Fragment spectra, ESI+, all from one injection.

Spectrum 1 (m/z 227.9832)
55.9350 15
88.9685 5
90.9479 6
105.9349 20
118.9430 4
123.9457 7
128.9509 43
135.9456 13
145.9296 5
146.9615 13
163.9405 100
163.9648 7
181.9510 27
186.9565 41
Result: Likely inorganic or metal-containing ion. Observed at 9.8 min.

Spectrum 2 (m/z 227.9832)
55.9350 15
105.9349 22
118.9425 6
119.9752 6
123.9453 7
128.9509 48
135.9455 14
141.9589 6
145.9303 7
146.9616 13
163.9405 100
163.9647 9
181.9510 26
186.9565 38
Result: Likely inorganic or metal-containing ion. Observed at 9.9 min.

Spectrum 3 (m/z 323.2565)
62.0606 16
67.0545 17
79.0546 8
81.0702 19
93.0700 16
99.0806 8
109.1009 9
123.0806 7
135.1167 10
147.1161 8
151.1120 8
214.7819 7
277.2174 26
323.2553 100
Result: Small ions: 151.1120 C10H15O+, 135.1167 C10H15+, 123.0806 C8H11O+, 109.1009 C8H13+, 99.0806 C6H11O+, 93.0700 C7H9+, 81.0702 C6H9+, 79.0546 C6H7+, 67.0545 C5H7+, 62.0606 C2H8NO+. Observed at 10.2 min.

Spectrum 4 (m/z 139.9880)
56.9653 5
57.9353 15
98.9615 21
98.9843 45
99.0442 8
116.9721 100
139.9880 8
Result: Likely inorganic or metal-containing ion. Observed at 9.8 min.

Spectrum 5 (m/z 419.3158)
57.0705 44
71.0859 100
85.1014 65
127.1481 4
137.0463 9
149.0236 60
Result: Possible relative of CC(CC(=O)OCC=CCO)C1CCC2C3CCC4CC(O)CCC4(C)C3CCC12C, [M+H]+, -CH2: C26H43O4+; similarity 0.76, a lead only. Tentative formulas, best first: C26H43O4+ (score 0.89, explains 68%). If right, neutral C26H42O4, [M+H]+. Under C26H43O4+: fragments: 149.0236 C8H5O3+, 127.1481 C9H19+, 85.1014 C6H13+, 71.0859 C5H11+, 57.0705 C4H9+. Observed at 10.1 min.

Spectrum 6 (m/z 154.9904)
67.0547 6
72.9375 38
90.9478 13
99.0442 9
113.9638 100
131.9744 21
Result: Likely inorganic or metal-containing ion. Observed at 9.8 min.

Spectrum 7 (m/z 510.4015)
57.0341 100 C3H5O+
59.0497 37 C3H7O+
81.0701 8 C6H9+
99.0807 22 C6H11O+
101.0964 6 C6H13O+
115.0754 17 C6H11O2+
117.0915 7 C6H13O2+
157.1227 65 C9H17O2+
175.1333 7 C9H19O3+
184.0725 7
215.1634 7
451.7718 7
494.4938 7
Result: Likely formula C26H52O8 ([M+NH4]+, ion C26H56NO8+). Likely class: Organooxygen compounds. Observed at 10.2 min.
Structure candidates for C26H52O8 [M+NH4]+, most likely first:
C=CCOCC(C)OCC(C)OCC(C)OCC(C)OCC(C)OCC(C)OCC(C)OCC (in silico): 0.08
C=CCOC(C)COC(C)COC(C)COC(C)COC(C)COC(C)COC(C)COCC (in silico): 0.04
not listed: 0.88

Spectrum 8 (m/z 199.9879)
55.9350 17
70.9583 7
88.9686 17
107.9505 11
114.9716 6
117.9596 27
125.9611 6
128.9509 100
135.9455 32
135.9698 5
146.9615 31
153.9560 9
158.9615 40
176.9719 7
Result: Likely inorganic or metal-containing ion. Observed at 9.6 min.

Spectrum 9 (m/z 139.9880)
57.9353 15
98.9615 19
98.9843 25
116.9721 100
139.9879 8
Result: Likely inorganic or metal-containing ion. Observed at 10.2 min.

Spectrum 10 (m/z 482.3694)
57.0341 100 C3H5O+
59.0497 36 C3H7O+
81.0703 7 C6H9+
99.0807 17 C6H11O+
101.0963 5 C6H13O+
115.0756 22 C6H11O2+
117.0910 7 C6H13O2+
157.1226 52 C9H17O2+
215.1646 6 C12H23O3+
441.2977 9
Result: Likely formula C24H48O8 ([M+NH4]+, ion C24H52NO8+). Likely class: Organooxygen compounds. Observed at 10.0 min.
Structure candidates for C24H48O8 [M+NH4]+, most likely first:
C=CCOCC(C)OCC(C)OCC(C)OCC(C)OCC(C)OCC(C)OCC(C)O (in silico): 0.22
not listed: 0.78

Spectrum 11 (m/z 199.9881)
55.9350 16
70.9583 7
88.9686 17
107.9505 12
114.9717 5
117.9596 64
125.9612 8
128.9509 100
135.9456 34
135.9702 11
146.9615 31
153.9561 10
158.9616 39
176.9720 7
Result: Likely inorganic or metal-containing ion. Observed at 10.3 min.

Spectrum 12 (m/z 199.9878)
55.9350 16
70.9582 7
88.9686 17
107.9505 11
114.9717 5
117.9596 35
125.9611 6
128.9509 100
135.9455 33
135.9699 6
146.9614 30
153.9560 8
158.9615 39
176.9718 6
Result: Likely inorganic or metal-containing ion. Observed at 9.9 min.

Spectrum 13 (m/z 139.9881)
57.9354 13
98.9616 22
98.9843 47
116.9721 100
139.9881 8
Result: Likely inorganic or metal-containing ion. Observed at 9.6 min.

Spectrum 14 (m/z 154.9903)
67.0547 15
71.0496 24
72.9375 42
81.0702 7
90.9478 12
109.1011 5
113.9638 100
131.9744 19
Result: Likely inorganic or metal-containing ion. Observed at 9.6 min.

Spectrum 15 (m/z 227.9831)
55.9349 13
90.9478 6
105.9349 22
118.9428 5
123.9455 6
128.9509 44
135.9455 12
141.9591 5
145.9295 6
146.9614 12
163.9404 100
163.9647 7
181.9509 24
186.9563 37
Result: Likely inorganic or metal-containing ion. Observed at 9.6 min.

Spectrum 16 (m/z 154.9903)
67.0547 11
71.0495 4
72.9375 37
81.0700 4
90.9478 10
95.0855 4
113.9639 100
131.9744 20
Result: Likely inorganic or metal-containing ion. Observed at 9.7 min.

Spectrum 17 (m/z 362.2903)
67.0547 42 C5H7+
71.0495 100 C4H7O+
81.0701 53 C6H9+
97.1013 23 C7H13+
99.0805 13 C6H11O+
109.1013 45 C8H13+
123.1170 29 C9H15+
125.0962 26 C8H13O+
155.1069 69 C9H15O2+
155.1431 93 C10H19O+
173.1174 91 C9H17O3+
189.1126 27 C9H17O4+
227.1643 12
277.2164 34 C18H29O2+ (loss of CH11NO3)
Result: A weak lead: FA 19:1;O3, C19H36O5, [M+NH4]+. Observed at 9.5 min.

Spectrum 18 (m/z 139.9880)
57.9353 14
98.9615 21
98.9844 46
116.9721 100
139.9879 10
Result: Likely inorganic or metal-containing ion. Observed at 9.9 min.

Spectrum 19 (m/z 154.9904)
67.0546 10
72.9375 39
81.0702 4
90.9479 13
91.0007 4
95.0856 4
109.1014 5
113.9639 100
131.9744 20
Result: Likely inorganic or metal-containing ion. Observed at 10.0 min.

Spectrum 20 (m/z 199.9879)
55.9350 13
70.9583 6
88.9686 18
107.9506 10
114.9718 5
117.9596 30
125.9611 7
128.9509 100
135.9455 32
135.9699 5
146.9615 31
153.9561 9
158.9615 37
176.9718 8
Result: Likely inorganic or metal-containing ion. Observed at 9.7 min.

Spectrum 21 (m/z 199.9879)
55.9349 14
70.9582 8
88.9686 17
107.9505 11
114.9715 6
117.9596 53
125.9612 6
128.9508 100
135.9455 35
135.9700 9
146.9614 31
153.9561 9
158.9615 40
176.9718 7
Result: Likely inorganic or metal-containing ion. Observed at 10.2 min.

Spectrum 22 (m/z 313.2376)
67.0547 29 C5H7+
69.0703 26 C5H9+
81.0701 42 C6H9+
83.0858 27 C6H11+
93.0700 41 C7H9+
95.0856 100 C7H11+
107.0856 34 C8H11+
109.1013 22 C8H13+
113.0962 39 C7H13O+
121.1013 41 C9H13+
135.1170 34 C10H15+
147.1169 27 C11H15+
149.1327 27 C11H17+
277.2166 64 C18H29O2+ (loss of 2 H2O)
Result: A weak lead: FA 18:1;O3, C18H34O5, [M+H-H2O]+. Observed at 9.9 min.

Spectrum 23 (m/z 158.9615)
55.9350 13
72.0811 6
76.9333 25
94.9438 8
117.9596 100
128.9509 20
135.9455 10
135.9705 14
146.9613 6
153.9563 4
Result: Likely inorganic or metal-containing ion. Observed at 10.0 min.

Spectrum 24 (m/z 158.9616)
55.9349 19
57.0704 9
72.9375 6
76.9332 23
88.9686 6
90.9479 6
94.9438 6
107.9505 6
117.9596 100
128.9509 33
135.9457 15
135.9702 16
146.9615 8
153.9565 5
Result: Likely inorganic or metal-containing ion. Observed at 9.6 min.

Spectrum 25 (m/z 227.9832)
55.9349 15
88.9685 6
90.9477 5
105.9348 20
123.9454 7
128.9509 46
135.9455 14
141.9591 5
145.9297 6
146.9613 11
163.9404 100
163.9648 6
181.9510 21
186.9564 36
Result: Likely inorganic or metal-containing ion. Observed at 9.7 min.

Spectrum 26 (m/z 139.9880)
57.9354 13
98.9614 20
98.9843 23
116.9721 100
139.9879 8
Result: Likely inorganic or metal-containing ion. Observed at 10.3 min.

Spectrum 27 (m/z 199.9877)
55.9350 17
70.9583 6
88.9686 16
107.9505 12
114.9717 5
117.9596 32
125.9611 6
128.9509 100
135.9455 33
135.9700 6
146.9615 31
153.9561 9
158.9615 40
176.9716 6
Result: Likely inorganic or metal-containing ion. Observed at 9.8 min.

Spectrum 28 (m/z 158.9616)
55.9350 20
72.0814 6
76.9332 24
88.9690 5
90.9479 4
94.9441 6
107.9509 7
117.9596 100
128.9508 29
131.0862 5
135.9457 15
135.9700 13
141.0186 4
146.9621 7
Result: Likely inorganic or metal-containing ion. Observed at 9.7 min.

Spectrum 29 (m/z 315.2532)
67.0547 55 C5H7+
71.0859 35 C5H11+
81.0701 87 C6H9+
83.0857 30 C6H11+
85.1013 21 C6H13+
95.0856 89 C7H11+
99.0805 24 C6H11O+
109.1013 36 C8H13+
113.0962 24 C7H13O+
121.1012 20 C9H13+
123.1167 25 C9H15+
137.1325 18 C10H17+
147.1169 23 C11H15+
279.2322 100 C18H31O2+ (loss of 2 H2O)
Result: Likely formula C18H34O4 ([M+H]+, ion C18H35O4+). Likely class: Fatty Acyls. Observed at 10.2 min.

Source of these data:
Acquired on: Q Exactive
Study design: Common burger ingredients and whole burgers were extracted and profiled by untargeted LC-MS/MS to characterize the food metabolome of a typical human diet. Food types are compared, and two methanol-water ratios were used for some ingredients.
Extract: methanol-water 1:1
Method: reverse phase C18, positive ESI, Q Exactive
Material: Burger
Dataset: Burger ingredients common human diet
